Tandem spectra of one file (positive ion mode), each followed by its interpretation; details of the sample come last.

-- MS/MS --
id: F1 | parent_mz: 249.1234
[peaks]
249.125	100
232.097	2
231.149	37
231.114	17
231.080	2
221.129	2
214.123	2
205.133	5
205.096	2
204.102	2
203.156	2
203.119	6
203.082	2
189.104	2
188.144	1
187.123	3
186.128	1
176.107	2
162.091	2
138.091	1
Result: Tentative composition C13H17N2O3+. Retention 38 s.

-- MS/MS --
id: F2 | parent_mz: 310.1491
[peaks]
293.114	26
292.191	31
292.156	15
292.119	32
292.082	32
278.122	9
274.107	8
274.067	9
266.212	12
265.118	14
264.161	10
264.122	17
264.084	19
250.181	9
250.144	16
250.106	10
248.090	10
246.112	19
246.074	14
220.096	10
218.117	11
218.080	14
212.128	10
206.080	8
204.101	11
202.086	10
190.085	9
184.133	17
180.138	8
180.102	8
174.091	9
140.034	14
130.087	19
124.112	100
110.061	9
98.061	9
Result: Ion formula C12H24NO8+; adduct and structure open. A better scan would help confirm this. Retention 39 s.

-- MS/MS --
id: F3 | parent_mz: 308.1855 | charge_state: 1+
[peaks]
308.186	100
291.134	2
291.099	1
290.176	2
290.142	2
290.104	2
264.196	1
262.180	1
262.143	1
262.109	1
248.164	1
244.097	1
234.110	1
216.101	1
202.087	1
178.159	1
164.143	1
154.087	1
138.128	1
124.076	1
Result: Tentative composition C17H26NO4+. Retention 39 s.

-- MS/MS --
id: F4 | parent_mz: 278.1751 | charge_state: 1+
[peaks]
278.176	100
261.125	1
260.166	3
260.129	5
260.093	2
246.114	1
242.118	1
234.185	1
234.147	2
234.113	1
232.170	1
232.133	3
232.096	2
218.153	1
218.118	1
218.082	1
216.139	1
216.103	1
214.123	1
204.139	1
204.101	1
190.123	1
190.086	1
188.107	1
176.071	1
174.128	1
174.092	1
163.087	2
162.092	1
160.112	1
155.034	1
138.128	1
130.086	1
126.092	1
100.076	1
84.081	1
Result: Tentative composition C16H24NO3+. Retention 40 s.

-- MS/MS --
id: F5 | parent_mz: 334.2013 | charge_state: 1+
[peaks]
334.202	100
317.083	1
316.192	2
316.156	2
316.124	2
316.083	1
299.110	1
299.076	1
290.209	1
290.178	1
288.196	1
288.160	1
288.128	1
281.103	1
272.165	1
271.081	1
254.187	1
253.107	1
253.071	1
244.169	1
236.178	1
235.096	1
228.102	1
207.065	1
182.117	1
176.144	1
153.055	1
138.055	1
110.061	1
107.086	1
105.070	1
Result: Ion formula C19H28NO4+; adduct and structure open. Retention 40 s.

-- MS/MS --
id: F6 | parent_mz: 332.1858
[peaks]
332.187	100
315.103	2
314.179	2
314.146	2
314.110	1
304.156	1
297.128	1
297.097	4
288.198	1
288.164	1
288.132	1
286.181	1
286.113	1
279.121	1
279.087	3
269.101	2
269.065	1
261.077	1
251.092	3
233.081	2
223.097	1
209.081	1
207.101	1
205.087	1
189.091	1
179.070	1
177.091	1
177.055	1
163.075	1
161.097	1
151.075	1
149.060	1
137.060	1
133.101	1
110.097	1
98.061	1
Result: Tentative composition C19H26NO4+. This ion alone may not settle the call. Retention 40 s.

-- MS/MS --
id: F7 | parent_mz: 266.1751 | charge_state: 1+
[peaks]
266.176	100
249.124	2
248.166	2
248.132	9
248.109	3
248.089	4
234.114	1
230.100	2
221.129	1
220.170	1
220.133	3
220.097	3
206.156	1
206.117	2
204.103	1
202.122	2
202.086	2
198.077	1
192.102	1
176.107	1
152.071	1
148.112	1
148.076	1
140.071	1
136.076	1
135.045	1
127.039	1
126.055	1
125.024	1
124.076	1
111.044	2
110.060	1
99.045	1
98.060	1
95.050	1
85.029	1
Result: Ion formula C15H24NO3+; adduct and structure open. Retention 41 s.

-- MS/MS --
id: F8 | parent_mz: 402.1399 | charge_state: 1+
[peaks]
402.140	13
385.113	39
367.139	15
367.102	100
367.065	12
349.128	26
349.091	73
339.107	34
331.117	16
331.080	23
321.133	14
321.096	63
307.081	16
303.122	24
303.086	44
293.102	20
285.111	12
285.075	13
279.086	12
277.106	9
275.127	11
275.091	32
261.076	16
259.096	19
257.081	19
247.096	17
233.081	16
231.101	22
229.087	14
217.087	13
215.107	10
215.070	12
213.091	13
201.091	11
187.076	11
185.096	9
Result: Ion formula C17H24NO10+; adduct and structure open. A better scan would help confirm this. Retention 41 s.

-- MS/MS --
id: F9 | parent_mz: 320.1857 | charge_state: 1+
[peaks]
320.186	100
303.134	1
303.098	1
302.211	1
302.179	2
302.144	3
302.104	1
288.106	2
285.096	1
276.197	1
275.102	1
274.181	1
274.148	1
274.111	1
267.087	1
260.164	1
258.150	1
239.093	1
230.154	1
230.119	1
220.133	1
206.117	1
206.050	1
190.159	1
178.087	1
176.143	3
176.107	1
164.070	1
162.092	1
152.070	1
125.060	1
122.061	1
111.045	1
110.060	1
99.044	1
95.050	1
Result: Ion C18H26NO4+, likely [M+H]+ of C18H25NO4; structure open. (p = 0.76). Retention 42 s.
Structure candidates for C18H25NO4 [M+H]+, most likely first: CC1=CC2(CCCCN3C(C4CC(C)C(=O)O4)CCC32)OC1=O 11%; something else 89%
Peak formulas, by exact mass: 320.186 = C18H26NO4+ precursor; 276.197 = C17H26NO2+ (CO2 lost); 274.181 = C17H24NO2+ (CH2O2 lost); 260.164 = C16H22NO2+ (C2H4O2 lost); 258.150 = C16H20NO2+ (C2H6O2 lost); 230.154 = C15H20NO+ (C3H6O3 lost); 230.119 = C14H16NO2+ (C4H10O2 lost); 220.133 = C13H18NO2+ (C5H8O2 lost); 190.159 = C13H20N+ (C5H6O4 lost); 178.087 = C10H12NO2+ (C8H14O2 lost); 176.143 = C12H18N+ (C6H8O4 lost); 176.107 = C11H14NO+ (C7H12O3 lost); 164.070 = C9H10NO2+ (C9H16O2 lost); 162.092 = C10H12NO+ (C8H14O3 lost); 152.070 = C8H10NO2+ (C10H16O2 lost); 125.060 = C7H9O2+ (C11H17NO2 lost); 122.061 = C7H8NO+ (C11H18O3 lost); 111.045 = C6H7O2+; 110.060 = C6H8NO+; 99.044 = C5H7O2+; 95.050 = C6H7O+

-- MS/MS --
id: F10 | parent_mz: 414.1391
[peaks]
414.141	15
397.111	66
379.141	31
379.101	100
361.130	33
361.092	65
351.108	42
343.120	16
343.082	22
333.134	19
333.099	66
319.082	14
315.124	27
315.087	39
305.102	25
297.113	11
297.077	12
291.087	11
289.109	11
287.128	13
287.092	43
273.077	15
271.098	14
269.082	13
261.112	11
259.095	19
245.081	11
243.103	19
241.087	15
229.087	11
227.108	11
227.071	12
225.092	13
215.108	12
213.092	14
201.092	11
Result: Ion C18H24NO10+, likely [M+NH4]+ of C18H20O10; structure open. (p = 0.88). Retention 42 s.
Peak formulas, by exact mass: 414.141 = C18H24NO10+ precursor; 361.092 = C18H17O8+ (2 H2O + NH3 lost); 351.108 = C17H19O8+ (CH5NO2 lost); 343.082 = C18H15O7+ (H9NO3 lost); 333.099 = C17H17O7+ (CH7NO3 lost); 319.082 = C16H15O7+ (C2H9NO3 lost); 315.087 = C17H15O6+ (CH9NO4 lost); 305.102 = C16H17O6+ (C2H7NO4 lost); 297.077 = C17H13O5+ (CH11NO5 lost); 291.087 = C15H15O6+ (C3H9NO4 lost); 289.109 = C16H17O5+ (C2H7NO5 lost); 287.128 = C17H19O4+ (CH5NO6 lost); 287.092 = C16H15O5+ (C2H9NO5 lost); 273.077 = C15H13O5+ (C3H11NO5 lost); 271.098 = C16H15O4+ (C2H9NO6 lost); 269.082 = C16H13O4+ (C2H11NO6 lost); 261.112 = C15H17O4+ (C3H7NO6 lost); 245.081 = C14H13O4+ (C4H11NO6 lost); 243.103 = C15H15O3+ (C3H9NO7 lost); 241.087 = C15H13O3+ (C3H11NO7 lost); 229.087 = C14H13O3+ (C4H11NO7 lost); 227.108 = C15H15O2+ (C3H9NO8 lost); 227.071 = C14H11O3+ (C4H13NO7 lost); 225.092 = C15H13O2+ (C3H11NO8 lost); 215.108 = C14H15O2+ (C4H9NO8 lost); 213.092 = C14H13O2+; 201.092 = C13H13O2+

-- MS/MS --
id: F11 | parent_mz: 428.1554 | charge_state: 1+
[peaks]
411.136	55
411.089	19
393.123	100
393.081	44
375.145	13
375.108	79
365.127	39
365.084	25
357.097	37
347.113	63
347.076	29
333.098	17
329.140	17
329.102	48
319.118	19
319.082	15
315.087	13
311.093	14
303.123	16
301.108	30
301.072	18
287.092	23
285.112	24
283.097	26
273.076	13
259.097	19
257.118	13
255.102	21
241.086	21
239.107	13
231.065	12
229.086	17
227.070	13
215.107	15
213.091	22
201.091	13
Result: Ion C19H26NO10+, likely [M+NH4]+ of C19H22O10; structure open. (p = 0.96). Retention 43 s.
Peak formulas, by exact mass: 375.108 = C19H19O8+ (2 H2O + NH3 lost); 357.097 = C19H17O7+ (H9NO3 lost); 347.113 = C18H19O7+ (CH7NO3 lost); 333.098 = C17H17O7+ (C2H9NO3 lost); 329.102 = C18H17O6+ (CH9NO4 lost); 319.118 = C17H19O6+ (C2H7NO4 lost); 319.082 = C16H15O7+ (C3H11NO3 lost); 315.087 = C17H15O6+ (C2H11NO4 lost); 311.093 = C18H15O5+ (CH11NO5 lost); 303.123 = C17H19O5+ (C2H7NO5 lost); 301.108 = C17H17O5+ (C2H9NO5 lost); 301.072 = C16H13O6+ (C3H13NO4 lost); 287.092 = C16H15O5+ (C3H11NO5 lost); 285.112 = C17H17O4+ (C2H9NO6 lost); 283.097 = C17H15O4+ (C2H11NO6 lost); 259.097 = C15H15O4+ (C4H11NO6 lost); 257.118 = C16H17O3+ (C3H9NO7 lost); 255.102 = C16H15O3+ (C3H11NO7 lost); 239.107 = C16H15O2+ (C3H11NO8 lost); 231.065 = C13H11O4+ (C6H15NO6 lost); 229.086 = C14H13O3+ (C5H13NO7 lost); 227.070 = C14H11O3+; 215.107 = C14H15O2+; 201.091 = C13H13O2+

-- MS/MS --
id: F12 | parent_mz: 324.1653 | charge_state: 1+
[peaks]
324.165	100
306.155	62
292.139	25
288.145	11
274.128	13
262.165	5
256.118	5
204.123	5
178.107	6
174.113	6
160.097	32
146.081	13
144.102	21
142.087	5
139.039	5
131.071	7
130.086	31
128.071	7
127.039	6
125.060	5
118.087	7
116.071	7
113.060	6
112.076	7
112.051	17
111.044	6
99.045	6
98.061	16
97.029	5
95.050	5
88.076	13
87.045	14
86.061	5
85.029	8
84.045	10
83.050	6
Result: Ion C13H26NO8+, likely [M+H]+ of C13H25NO8; structure open. A better scan would help confirm this. (p = 0.89). Retention 51 s.
Peak formulas, by exact mass: 324.165 = C13H26NO8+ precursor; 306.155 = C13H24NO7+ (H2O lost); 292.139 = C12H22NO7+ (CH4O lost); 288.145 = C13H22NO6+ (2 H2O lost); 262.165 = C12H24NO5+ (CH2O3 lost); 256.118 = C12H18NO5+ (CH8O3 lost); 204.123 = C9H18NO4+ (C4H8O4 lost); 178.107 = C7H16NO4+ (C6H10O4 lost); 174.113 = C8H16NO3+ (C5H10O5 lost); 160.097 = C7H14NO3+ (C6H12O5 lost); 146.081 = C6H12NO3+ (C7H14O5 lost); 144.102 = C7H14NO2+ (C6H12O6 lost); 142.087 = C7H12NO2+ (C6H14O6 lost); 139.039 = C7H7O3+ (C6H19NO5 lost); 131.071 = C6H11O3+ (C7H15NO5 lost); 130.086 = C6H12NO2+ (C7H14O6 lost); 128.071 = C6H10NO2+ (C7H16O6 lost); 127.039 = C6H7O3+ (C7H19NO5 lost); 125.060 = C7H9O2+ (C6H17NO6 lost); 118.087 = C5H12NO2+; 116.071 = C5H10NO2+; 113.060 = C6H9O2+; 112.076 = C6H10NO+; 111.044 = C6H7O2+; 99.045 = C5H7O2+; 98.061 = C5H8NO+; 97.029 = C5H5O2+; 95.050 = C6H7O+; 88.076 = C4H10NO+; 87.045 = C4H7O2+; 86.061 = C4H8NO+; 85.029 = C4H5O2+; 84.045 = C4H6NO+; 83.050 = C5H7O+

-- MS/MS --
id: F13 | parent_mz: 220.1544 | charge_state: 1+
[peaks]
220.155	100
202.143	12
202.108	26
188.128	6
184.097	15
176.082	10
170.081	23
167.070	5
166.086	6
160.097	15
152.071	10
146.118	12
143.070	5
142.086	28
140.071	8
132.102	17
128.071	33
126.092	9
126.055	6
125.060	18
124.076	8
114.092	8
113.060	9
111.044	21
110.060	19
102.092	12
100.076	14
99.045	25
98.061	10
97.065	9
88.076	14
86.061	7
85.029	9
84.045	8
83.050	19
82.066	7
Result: Ion C10H22NO4+, likely [M+H]+ of C10H21NO4; structure open. (p = 0.78). Retention 51 s.
Peak formulas, by exact mass: 220.155 = C10H22NO4+ precursor; 188.128 = C9H18NO3+ (CH4O lost); 160.097 = C7H14NO3+ (C3H8O lost); 146.118 = C7H16NO2+ (C3H6O2 lost); 143.070 = C7H11O3+ (C3H11NO lost); 142.086 = C7H12NO2+ (C3H10O2 lost); 140.071 = C7H10NO2+ (C3H12O2 lost); 132.102 = C6H14NO2+ (C4H8O2 lost); 126.092 = C7H12NO+ (C3H10O3 lost); 125.060 = C7H9O2+ (C3H13NO2 lost); 124.076 = C7H10NO+ (C3H12O3 lost); 114.092 = C6H12NO+ (C4H10O3 lost); 113.060 = C6H9O2+ (C4H13NO2 lost); 111.044 = C6H7O2+ (C4H15NO2 lost); 110.060 = C6H8NO+ (C4H14O3 lost); 102.092 = C5H12NO+ (C5H10O3 lost); 100.076 = C5H10NO+ (C5H12O3 lost); 99.045 = C5H7O2+ (C5H15NO2 lost); 98.061 = C5H8NO+ (C5H14O3 lost); 97.065 = C6H9O+ (C4H13NO3 lost); 88.076 = C4H10NO+ (C6H12O3 lost); 86.061 = C4H8NO+ (C6H14O3 lost); 85.029 = C4H5O2+ (C6H17NO2 lost); 84.045 = C4H6NO+ (C6H16O3 lost); 83.050 = C5H7O+ (C5H15NO3 lost); 82.066 = C5H8N+ (C5H14O4 lost)

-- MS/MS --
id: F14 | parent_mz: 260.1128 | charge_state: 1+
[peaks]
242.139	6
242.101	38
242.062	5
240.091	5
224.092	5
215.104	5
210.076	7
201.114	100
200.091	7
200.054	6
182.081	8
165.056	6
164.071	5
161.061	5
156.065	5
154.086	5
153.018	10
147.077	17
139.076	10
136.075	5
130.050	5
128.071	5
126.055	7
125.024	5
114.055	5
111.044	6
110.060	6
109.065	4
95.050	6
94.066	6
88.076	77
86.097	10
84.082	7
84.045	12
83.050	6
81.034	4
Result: Tentative composition C11H18NO6+. (p = 0.75). Retention 53 s.
Peak formulas, by exact mass: 224.092 = C11H14NO4+ (2 H2O lost); 210.076 = C10H12NO4+ (CH6O2 lost); 201.114 = C10H17O4+ (CHNO2 lost); 182.081 = C9H12NO3+ (C2H6O3 lost); 165.056 = C9H9O3+ (C2H9NO3 lost); 164.071 = C9H10NO2+ (C2H8O4 lost); 156.065 = C7H10NO3+ (C4H8O3 lost); 154.086 = C8H12NO2+ (C3H6O4 lost); 139.076 = C8H11O2+ (C3H7NO4 lost); 136.075 = C8H10NO+ (C3H8O5 lost); 130.050 = C5H8NO3+ (C6H10O3 lost); 128.071 = C6H10NO2+ (C5H8O4 lost); 126.055 = C6H8NO2+ (C5H10O4 lost); 125.024 = C6H5O3+ (C5H13NO3 lost); 114.055 = C5H8NO2+ (C6H10O4 lost); 111.044 = C6H7O2+ (C5H11NO4 lost); 110.060 = C6H8NO+ (C5H10O5 lost); 109.065 = C7H9O+ (C4H9NO5 lost); 95.050 = C6H7O+ (C5H11NO5 lost); 94.066 = C6H8N+ (C5H10O6 lost); 88.076 = C4H10NO+ (C7H8O5 lost); 86.097 = C5H12N+ (C6H6O6 lost); 84.082 = C5H10N+ (C6H8O6 lost); 84.045 = C4H6NO+ (C7H12O5 lost); 83.050 = C5H7O+ (C6H11NO5 lost); 81.034 = C5H5O+ (C6H13NO5 lost)

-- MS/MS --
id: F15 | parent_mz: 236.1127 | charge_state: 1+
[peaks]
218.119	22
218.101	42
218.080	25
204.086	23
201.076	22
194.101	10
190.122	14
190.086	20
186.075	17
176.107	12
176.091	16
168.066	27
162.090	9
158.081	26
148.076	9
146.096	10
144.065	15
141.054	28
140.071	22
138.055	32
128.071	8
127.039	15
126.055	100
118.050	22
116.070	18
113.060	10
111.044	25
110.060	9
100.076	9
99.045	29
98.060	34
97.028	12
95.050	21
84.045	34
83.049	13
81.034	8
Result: Ion C9H18NO6+, likely [M+H]+ of C9H17NO6; structure open. Class: Organooxygen compounds. (p = 0.90). Retention 53 s.
Peak formulas, by exact mass: 204.086 = C8H14NO5+ (CH4O lost); 201.076 = C9H13O5+ (H2O + NH3 lost); 168.066 = C8H10NO3+ (CH8O3 lost); 158.081 = C7H12NO3+ (C2H6O3 lost); 141.054 = C7H9O3+ (C2H9NO3 lost); 140.071 = C7H10NO2+ (C2H8O4 lost); 138.055 = C7H8NO2+ (C2H10O4 lost); 128.071 = C6H10NO2+ (C3H8O4 lost); 127.039 = C6H7O3+ (C3H11NO3 lost); 126.055 = C6H8NO2+ (C3H10O4 lost); 118.050 = C4H8NO3+ (C5H10O3 lost); 116.070 = C5H10NO2+ (C4H8O4 lost); 113.060 = C6H9O2+ (C3H9NO4 lost); 111.044 = C6H7O2+ (C3H11NO4 lost); 110.060 = C6H8NO+ (C3H10O5 lost); 100.076 = C5H10NO+ (C4H8O5 lost); 99.045 = C5H7O2+ (C4H11NO4 lost); 98.060 = C5H8NO+ (C4H10O5 lost); 97.028 = C5H5O2+ (C4H13NO4 lost); 95.050 = C6H7O+ (C3H11NO5 lost); 84.045 = C4H6NO+ (C5H12O5 lost); 83.049 = C5H7O+ (C4H11NO5 lost); 81.034 = C5H5O+ (C4H13NO5 lost)

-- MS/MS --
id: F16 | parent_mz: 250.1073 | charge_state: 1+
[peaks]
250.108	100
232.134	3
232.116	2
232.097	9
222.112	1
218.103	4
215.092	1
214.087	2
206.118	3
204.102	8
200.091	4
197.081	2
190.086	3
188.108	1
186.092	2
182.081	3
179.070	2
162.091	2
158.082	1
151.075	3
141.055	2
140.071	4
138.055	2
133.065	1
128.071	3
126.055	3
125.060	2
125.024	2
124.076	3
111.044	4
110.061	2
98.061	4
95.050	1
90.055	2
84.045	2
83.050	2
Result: Ion formula C13H16NO4+; adduct and structure open. (p = 0.97). Retention 59 s.
Peak formulas, by exact mass: 250.108 = C13H16NO4+ precursor; 214.087 = C13H12NO2+ (2 H2O lost); 206.118 = C12H16NO2+ (CO2 lost); 200.091 = C9H14NO4+ (C4H2 lost); 197.081 = C10H13O4+ (C3H3N lost); 188.108 = C12H14NO+ (CH2O3 lost); 186.092 = C12H12NO+ (CH2O2 + H2O lost); 182.081 = C9H12NO3+ (C4H4O lost); 162.091 = C10H12NO+ (C3H4O3 lost); 158.082 = C7H12NO3+ (C6H4O lost); 151.075 = C9H11O2+ (C4H5NO2 lost); 141.055 = C7H9O3+ (C6H7NO lost); 140.071 = C7H10NO2+ (C6H6O2 lost); 138.055 = C7H8NO2+ (C6H8O2 lost); 133.065 = C9H9O+ (C4H7NO3 lost); 128.071 = C6H10NO2+ (C7H6O2 lost); 126.055 = C6H8NO2+ (C7H8O2 lost); 125.060 = C7H9O2+ (C6H7NO2 lost); 125.024 = C6H5O3+ (C7H11NO lost); 124.076 = C7H10NO+ (C6H6O3 lost); 111.044 = C6H7O2+ (C7H9NO2 lost); 110.061 = C6H8NO+ (C7H8O3 lost); 98.061 = C5H8NO+ (C8H8O3 lost); 95.050 = C6H7O+ (C7H9NO3 lost); 90.055 = C3H8NO2+ (C10H8O2 lost); 84.045 = C4H6NO+ (C9H10O3 lost); 83.050 = C5H7O+ (C8H9NO3 lost)

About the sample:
Source given for the study: environmental samples
MS platform: Q Exactive
Preparation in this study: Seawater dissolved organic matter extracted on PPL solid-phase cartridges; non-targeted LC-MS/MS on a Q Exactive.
Extract: PPL solid-phase extraction
Setting: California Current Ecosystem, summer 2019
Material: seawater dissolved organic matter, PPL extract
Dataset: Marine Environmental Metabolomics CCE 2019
